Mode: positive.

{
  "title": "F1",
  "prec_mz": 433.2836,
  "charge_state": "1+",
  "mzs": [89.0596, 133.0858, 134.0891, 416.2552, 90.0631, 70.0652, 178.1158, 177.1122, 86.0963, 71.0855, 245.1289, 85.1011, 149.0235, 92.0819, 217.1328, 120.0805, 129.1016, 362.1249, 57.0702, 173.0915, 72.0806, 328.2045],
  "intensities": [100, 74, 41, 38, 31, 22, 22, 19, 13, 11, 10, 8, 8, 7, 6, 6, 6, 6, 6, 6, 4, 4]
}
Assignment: Low-mass fragments fit 173.0915 C7H13N2O3+, 133.0858 C6H13O3+, 120.0805 C8H10N+, 89.0596 C4H9O2+, 86.0963 C5H12N+, 85.1011 C6H13+, 71.0855 C5H11+, 70.0652 C4H8N+, 57.0702 C4H9+. Retention time: 560 s.

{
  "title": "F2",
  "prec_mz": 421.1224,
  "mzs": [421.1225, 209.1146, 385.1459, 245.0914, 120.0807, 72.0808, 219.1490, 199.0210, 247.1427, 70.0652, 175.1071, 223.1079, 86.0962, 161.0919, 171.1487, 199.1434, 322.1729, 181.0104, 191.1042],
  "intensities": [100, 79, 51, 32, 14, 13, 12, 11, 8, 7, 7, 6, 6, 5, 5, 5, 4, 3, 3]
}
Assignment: Precursor loses HCl to 385.1459, C6H8O6 to 245.0914. Low-mass fragments fit 171.1487 C9H19N2O+, 161.0919 C6H13N2O3+, 120.0807 C8H10N+, 86.0962 C5H12N+, 72.0808 C4H10N+, 70.0652 C4H8N+. Retention time: 564 s.

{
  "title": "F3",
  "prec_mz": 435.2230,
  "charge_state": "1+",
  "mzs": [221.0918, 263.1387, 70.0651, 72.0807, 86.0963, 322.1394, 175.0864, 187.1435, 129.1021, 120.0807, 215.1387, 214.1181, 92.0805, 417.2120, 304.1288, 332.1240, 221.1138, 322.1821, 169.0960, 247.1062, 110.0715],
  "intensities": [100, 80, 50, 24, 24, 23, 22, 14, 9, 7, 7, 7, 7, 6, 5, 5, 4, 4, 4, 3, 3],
  "ann": ["C11H13N2O3+", "C14H19N2O3+", "C4H8N+", "C4H10N+", "C5H12N+", "C15H20N3O5+", "C10H11N2O+", "C9H19N2O2+", "C6H13N2O+", "C8H10N+", "C10H19N2O3+", "C9H16N3O3+", "", "C21H29N4O5+ loss of H2O", "C15H18N3O4+", "C16H18N3O5+", "C8H17N2O5+", "", "", "", ""]
}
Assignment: Best ion formula, uncertain: C21H31N4O6+. Confidence 0.86. Retention time: 553 s.
Ranked candidates for C21H30N4O6 [M+H]+: CC(N)C(=O)NC(C(=O)N1CCCC1C(=O)NC(Cc1ccccc1)C(=O)O)C(C)O: 0.15; none of these: 0.85

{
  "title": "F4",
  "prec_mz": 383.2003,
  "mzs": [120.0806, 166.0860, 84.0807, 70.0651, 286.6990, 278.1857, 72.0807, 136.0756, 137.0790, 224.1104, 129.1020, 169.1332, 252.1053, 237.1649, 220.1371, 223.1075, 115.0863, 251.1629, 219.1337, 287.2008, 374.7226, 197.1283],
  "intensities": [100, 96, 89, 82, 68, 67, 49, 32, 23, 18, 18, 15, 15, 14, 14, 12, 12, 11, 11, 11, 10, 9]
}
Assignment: [M+H]+ of C18H27N3O6; a weak lead is Tyr-Leu-Ser, CC(C)CC(NC(=O)C(N)Cc1ccc(O)cc1)C(=O)NC(CO)C(=O)O or something close to it. What was isolated is the M+1 isotope of that ion. Confidence 0.51. Retention time: 550 s.

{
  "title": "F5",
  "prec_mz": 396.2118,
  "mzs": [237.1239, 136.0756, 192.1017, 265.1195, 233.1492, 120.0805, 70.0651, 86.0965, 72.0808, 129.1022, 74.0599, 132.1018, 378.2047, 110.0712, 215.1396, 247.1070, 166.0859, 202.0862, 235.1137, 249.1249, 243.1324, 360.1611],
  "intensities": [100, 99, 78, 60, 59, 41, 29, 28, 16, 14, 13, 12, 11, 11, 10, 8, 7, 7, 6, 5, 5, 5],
  "ann": ["C12H17N2O3+", "C8H10NO+", "C11H14NO2+", "", "C10H21N2O4+", "C8H10N+", "C4H8N+", "C5H12N+", "C4H10N+", "C6H13N2O+", "C3H8NO+", "C6H14NO2+", "", "C5H8N3+", "C10H19N2O3+", "C13H15N2O3+", "C9H12NO2+", "C12H12NO2+", "", "", "", ""]
}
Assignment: [M+H]+ of C19H29N3O6; a weak lead is Tyr-Leu-Thr, CC(C)CC(NC(=O)C(N)Cc1ccc(O)cc1)C(=O)NC(C(=O)O)C(C)O or something close to it. Confidence 0.51. Retention time: 556 s.

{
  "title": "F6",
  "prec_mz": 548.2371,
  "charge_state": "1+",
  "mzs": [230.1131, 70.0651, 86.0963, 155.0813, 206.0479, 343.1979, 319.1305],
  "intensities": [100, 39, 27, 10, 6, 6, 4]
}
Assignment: Low-mass fragments fit 155.0813 C7H11N2O2+, 86.0963 C5H12N+, 70.0651 C4H8N+. Retention time: 561 s.

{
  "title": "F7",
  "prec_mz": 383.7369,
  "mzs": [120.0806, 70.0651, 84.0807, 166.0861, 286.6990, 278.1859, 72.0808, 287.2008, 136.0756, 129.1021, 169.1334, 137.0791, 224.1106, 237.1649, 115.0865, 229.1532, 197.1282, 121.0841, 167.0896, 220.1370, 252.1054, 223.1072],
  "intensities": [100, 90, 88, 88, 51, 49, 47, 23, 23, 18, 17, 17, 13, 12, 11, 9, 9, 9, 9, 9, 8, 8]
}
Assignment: Low-mass fragments fit 169.1334 C9H17N2O+, 136.0756 C8H10NO+, 129.1021 C6H13N2O+, 120.0806 C8H10N+, 115.0865 C5H11N2O+, 84.0807 C5H10N+, 72.0808 C4H10N+, 70.0651 C4H8N+. Retention time: 549 s.

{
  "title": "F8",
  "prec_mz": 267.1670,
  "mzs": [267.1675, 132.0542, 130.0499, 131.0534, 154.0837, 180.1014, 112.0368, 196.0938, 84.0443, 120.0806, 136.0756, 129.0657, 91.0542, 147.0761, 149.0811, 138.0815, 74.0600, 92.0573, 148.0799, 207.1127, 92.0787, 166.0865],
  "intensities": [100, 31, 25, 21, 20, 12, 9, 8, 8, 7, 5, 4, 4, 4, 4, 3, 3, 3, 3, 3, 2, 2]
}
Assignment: Low-mass fragments fit 147.0761 C5H11N2O3+, 130.0499 C5H8NO3+, 129.0657 C5H9N2O2+, 84.0443 C4H6NO+, 74.0600 C3H8NO+. Retention time: 558 s.

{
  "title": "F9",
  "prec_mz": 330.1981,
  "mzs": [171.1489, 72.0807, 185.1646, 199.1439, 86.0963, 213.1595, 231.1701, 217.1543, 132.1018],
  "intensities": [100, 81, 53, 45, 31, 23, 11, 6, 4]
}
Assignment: Low-mass fragments fit 171.1489 C9H19N2O+, 86.0963 C5H12N+, 72.0807 C4H10N+. Retention time: 564 s.

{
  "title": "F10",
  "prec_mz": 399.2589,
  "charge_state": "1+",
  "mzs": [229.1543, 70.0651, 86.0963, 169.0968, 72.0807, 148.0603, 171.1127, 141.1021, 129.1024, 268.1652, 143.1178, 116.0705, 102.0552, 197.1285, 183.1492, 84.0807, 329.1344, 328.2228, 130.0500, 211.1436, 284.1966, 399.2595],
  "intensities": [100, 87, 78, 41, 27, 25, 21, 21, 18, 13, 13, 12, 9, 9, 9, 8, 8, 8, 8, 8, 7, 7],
  "ann": ["C11H21N2O3+", "C4H8N+", "C5H12N+", "C8H13N2O2+", "C4H10N+", "C5H10NO4+", "C8H15N2O2+", "C7H13N2O+", "C6H13N2O+", "C13H22N3O3+", "C7H15N2O+", "C5H10NO2+", "C4H8NO2+", "C10H17N2O2+", "C10H19N2O+", "C5H10N+", "", "C16H30N3O4+ loss of C3H5NO", "C5H8NO3+", "C11H19N2O2+", "C14H26N3O3+", "C19H35N4O5+ (precursor)"]
}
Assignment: [M+H]+ of C19H34N4O5; a weak lead is CCC(C)C(NC(=O)C1CCCN1C(=O)C(NC(=O)C(C)N)C(C)C)C(=O)O or something close to it. Likely class: Polypeptides. Confidence 0.50. Retention time: 561 s.
Ranked candidates for C19H34N4O5 [M+H]+: CCC(C)C(NC(=O)C1CCCN1C(=O)C(NC(=O)C(C)N)C(C)C)C(=O)O: 0.13; CC(C)CC(NC(=O)C(C)NC(=O)C(N)C(C)C)C(=O)N1CCCC1C(=O)O (in silico): 0.03; none of these: 0.84

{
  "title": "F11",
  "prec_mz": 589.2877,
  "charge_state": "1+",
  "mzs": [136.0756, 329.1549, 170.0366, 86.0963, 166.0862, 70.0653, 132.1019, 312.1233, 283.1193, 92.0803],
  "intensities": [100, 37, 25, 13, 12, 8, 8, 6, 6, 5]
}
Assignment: Low-mass fragments fit 166.0862 C9H12NO2+, 136.0756 C8H10NO+, 132.1019 C6H14NO2+, 86.0963 C5H12N+, 70.0653 C4H8N+. Retention time: 552 s.

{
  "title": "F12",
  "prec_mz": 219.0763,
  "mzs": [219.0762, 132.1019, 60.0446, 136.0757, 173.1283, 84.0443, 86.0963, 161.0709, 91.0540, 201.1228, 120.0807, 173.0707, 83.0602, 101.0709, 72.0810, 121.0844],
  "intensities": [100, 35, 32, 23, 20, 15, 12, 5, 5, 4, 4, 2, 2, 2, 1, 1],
  "ann": ["C11H11N2O3+ (precursor)", "", "C2H6NO+", "C8H10NO+ loss of C3HNO2", "", "C4H6NO+", "", "C9H9N2O+ loss of C2H2O2", "C7H7+", "", "C8H10N+ loss of C3HNO3", "C10H9N2O+ loss of CH2O2", "C4H7N2+", "", "", ""]
}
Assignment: Best ion formula, uncertain: C11H11N2O3+. This ion alone may not settle the call. Confidence 0.53. Retention time: 554 s.

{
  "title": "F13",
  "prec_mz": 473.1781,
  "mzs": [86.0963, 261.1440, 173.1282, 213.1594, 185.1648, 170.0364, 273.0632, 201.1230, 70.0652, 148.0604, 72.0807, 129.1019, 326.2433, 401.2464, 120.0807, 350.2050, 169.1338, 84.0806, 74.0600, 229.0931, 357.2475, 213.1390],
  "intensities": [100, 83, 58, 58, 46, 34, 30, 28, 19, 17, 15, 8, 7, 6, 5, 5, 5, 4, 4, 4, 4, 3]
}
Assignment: Low-mass fragments fit 173.1282 C8H17N2O2+, 148.0604 C5H10NO4+, 129.1019 C6H13N2O+, 120.0807 C8H10N+, 86.0963 C5H12N+, 72.0807 C4H10N+, 70.0652 C4H8N+. Retention time: 559 s.

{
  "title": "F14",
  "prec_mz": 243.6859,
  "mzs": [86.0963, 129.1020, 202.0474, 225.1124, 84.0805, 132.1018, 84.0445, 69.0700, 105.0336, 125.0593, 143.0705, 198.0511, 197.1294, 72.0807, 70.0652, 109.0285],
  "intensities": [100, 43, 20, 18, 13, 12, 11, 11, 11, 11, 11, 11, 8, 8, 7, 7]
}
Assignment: No confident match or formula. Retention time: 564 s.

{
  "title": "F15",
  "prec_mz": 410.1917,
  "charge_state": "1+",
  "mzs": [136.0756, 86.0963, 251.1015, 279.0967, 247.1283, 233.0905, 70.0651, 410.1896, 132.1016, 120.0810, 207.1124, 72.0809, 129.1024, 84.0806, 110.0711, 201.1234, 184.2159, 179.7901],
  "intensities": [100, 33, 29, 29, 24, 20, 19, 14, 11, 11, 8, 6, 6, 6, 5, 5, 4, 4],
  "ann": ["C8H10NO+", "C5H12N+", "C12H15N2O4+", "C13H15N2O5+", "C10H19N2O5+", "", "C4H8N+", "C19H28N3O7+ (precursor)", "C6H14NO2+", "C8H10N+", "C11H15N2O2+", "C4H10N+", "C6H13N2O+", "C5H10N+", "C5H8N3+", "C9H17N2O3+", "", ""]
}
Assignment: [M+H]+ of C19H27N3O7; a weak lead is Tyr-Ile-Asp, CCC(C)C(NC(=O)C(N)Cc1ccc(O)cc1)C(=O)NC(CC(=O)O)C(=O)O or something close to it. Confidence 0.52. Retention time: 551 s.

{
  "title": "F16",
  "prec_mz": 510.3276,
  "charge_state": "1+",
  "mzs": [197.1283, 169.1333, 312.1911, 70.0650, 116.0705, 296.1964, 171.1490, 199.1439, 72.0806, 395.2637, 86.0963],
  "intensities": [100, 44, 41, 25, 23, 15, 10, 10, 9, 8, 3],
  "ann": ["C10H17N2O2+", "C9H17N2O+", "C15H26N3O4+", "C4H8N+", "C5H10NO2+", "C15H26N3O3+", "C9H19N2O+", "C10H19N2O2+", "C4H10N+", "C20H35N4O4+", ""]
}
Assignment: Likely CC(C)C(N)C(=O)NC(C(=O)N1CCCC1C(=O)NC(C(=O)N1CCCC1C(=O)O)C(C)C)C(C)C or a close isomer (C25H43N5O6, [M+H]+). Likely class: Polypeptides. Confidence 0.72. Retention time: 565 s.
Ranked candidates for C25H43N5O6 [M+H]+: CC(C)C(N)C(=O)NC(C(=O)N1CCCC1C(=O)NC(C(=O)N1CCCC1C(=O)O)C(C)C)C(C)C: 0.72; none of these: 0.28

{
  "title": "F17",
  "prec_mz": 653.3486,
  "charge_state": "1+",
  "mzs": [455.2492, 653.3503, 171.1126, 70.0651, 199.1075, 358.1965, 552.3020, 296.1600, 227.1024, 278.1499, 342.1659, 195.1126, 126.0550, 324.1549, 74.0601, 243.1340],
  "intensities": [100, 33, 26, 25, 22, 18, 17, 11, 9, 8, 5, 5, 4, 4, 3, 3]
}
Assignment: Low-mass fragments fit 171.1126 C8H15N2O2+, 70.0651 C4H8N+. Retention time: 551 s.

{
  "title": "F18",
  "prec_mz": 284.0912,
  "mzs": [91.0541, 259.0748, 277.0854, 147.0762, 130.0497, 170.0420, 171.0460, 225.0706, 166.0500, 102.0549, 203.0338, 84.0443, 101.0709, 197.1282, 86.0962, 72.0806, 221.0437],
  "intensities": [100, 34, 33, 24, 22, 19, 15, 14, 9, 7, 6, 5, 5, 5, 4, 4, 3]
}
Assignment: Low-mass fragments fit 147.0762 C5H11N2O3+, 130.0497 C5H8NO3+, 102.0549 C4H8NO2+, 91.0541 C7H7+, 84.0443 C4H6NO+. Retention time: 556 s.

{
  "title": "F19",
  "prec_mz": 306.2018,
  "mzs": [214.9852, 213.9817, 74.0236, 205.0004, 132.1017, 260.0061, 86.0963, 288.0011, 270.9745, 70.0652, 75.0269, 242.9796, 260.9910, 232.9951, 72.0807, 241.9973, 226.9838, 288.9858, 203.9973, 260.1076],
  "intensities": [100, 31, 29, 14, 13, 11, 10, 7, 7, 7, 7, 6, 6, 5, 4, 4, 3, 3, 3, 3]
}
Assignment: Low-mass fragments fit 132.1017 C6H14NO2+, 86.0963 C5H12N+, 74.0236 C2H4NO2+, 70.0652 C4H8N+. Retention time: 553 s.

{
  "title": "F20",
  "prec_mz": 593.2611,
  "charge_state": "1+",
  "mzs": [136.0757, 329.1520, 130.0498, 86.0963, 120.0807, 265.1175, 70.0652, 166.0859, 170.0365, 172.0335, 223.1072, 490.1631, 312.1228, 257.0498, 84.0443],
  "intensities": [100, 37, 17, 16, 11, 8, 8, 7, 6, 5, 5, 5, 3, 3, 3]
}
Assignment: Low-mass fragments fit 136.0757 C8H10NO+, 130.0498 C5H8NO3+, 120.0807 C8H10N+, 86.0963 C5H12N+, 70.0652 C4H8N+. Retention time: 553 s.

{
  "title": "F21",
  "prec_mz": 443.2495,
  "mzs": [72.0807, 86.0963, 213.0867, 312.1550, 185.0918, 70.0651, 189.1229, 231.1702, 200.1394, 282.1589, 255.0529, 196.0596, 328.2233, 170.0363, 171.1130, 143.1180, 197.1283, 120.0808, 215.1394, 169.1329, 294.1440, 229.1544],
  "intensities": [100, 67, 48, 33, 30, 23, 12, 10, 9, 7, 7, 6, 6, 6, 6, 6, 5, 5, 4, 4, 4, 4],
  "ann": ["C4H10N+", "C5H12N+", "C9H13N2O4+", "C14H22N3O5+", "C8H13N2O3+", "C4H8N+", "C8H17N2O3+", "C11H23N2O3+", "C9H18N3O2+", "C17H20N3O+", "", "C9H10NO4+", "C16H30N3O4+", "", "C8H15N2O2+", "C7H15N2O+", "C10H17N2O2+", "C8H10N+", "C10H19N2O3+", "C9H17N2O+", "C14H20N3O4+", ""]
}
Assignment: C20H35N4O7+; most likely C20H34N4O7 as [M+H]+. No structure assigned. Confidence 0.80. Retention time: 562 s.

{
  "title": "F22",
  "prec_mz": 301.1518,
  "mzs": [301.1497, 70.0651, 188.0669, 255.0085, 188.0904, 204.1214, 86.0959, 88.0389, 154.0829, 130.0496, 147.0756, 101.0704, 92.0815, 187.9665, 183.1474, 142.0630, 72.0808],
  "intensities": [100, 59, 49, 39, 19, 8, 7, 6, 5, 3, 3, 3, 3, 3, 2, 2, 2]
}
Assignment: Low-mass fragments fit 147.0756 C5H11N2O3+, 130.0496 C5H8NO3+, 88.0389 C3H6NO2+, 86.0959 C5H12N+, 70.0651 C4H8N+. Retention time: 563 s.

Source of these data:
Organism or sample type: Homo sapiens
Material: vaginal fluid
Method: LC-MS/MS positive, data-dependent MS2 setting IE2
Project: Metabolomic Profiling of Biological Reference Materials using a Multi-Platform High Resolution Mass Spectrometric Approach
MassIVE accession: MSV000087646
